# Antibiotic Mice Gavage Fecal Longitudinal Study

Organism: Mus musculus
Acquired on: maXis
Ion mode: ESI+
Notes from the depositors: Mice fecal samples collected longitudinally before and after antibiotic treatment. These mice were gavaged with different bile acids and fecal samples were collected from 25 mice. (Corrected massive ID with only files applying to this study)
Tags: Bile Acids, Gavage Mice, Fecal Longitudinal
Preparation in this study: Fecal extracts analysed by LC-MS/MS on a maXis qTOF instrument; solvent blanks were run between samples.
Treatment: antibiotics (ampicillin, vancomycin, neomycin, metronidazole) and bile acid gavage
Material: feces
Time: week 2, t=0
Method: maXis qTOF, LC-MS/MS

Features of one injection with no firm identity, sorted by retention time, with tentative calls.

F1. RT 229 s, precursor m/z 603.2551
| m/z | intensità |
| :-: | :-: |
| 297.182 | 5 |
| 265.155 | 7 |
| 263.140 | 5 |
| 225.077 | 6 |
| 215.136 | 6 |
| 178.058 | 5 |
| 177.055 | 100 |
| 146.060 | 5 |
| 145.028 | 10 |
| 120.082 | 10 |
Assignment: Likely formula C30H38N2O11 ([M+H]+, ion C30H39N2O11+). This scan alone may not settle the call. (p = 0.86).
Peaks: 297.182 C15H25N2O4+; 265.155 C14H21N2O3+; 263.140 C14H19N2O3+; 225.077 C11H13O5+; 177.055 C10H9O3+; 146.060 C9H8NO+; 145.028 C9H5O2+
Ranked candidates for C30H38N2O11 [M+H]+: COc1cc(C=CC(=O)NCCCCNC(=O)C=Cc2ccc(OC3OC(CO)C(O)C(O)C3O)c(OC)c2)ccc1O (in silico) 13%; not listed 87%

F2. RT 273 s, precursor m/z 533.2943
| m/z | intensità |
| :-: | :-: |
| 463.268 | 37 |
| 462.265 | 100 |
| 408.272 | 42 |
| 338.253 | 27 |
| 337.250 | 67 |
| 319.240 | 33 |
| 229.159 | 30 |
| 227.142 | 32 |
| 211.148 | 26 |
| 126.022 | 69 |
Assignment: No formula scored well. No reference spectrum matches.

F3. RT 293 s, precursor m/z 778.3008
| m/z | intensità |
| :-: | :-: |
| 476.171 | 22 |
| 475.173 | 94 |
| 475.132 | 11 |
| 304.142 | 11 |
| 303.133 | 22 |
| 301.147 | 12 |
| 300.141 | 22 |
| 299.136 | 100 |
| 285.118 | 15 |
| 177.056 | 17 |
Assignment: Best ion formula, uncertain: C39H45N4O13+. The selected precursor is its M+1 isotope peak. (p = 0.52)

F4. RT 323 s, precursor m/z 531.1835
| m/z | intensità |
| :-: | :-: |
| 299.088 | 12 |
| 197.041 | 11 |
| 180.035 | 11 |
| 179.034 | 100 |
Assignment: Likely formula C27H30O11 ([M+H]+, ion C27H31O11+). (p = 0.70).
Peaks: 179.034 C9H7O4+

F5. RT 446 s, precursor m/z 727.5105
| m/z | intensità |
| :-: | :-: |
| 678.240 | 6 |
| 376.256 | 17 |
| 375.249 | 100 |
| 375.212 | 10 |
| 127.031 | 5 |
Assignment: Best ion formula, uncertain: C42H72NaO8+. This scan alone may not settle the call. (p = 0.76).
Peaks: 375.249 C21H36NaO4+

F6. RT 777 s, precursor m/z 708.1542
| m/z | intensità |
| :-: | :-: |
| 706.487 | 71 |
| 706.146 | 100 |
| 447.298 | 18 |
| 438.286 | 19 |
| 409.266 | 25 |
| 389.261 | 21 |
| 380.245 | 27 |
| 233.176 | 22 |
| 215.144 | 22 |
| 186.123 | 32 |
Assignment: No formula scored well. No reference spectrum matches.
